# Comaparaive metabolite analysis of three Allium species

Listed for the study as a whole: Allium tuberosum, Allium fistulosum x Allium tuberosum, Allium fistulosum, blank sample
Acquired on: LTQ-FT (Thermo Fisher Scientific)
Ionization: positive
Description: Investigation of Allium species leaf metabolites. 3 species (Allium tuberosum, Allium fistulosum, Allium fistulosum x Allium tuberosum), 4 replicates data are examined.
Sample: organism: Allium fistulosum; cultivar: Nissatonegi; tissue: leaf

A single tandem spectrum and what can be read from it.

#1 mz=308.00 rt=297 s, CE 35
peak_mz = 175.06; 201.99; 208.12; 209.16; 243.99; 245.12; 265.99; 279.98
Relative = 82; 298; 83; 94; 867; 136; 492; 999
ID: Likely inorganic or metal-containing ion. This scan alone may not settle the call. Estimated probability 0.78.
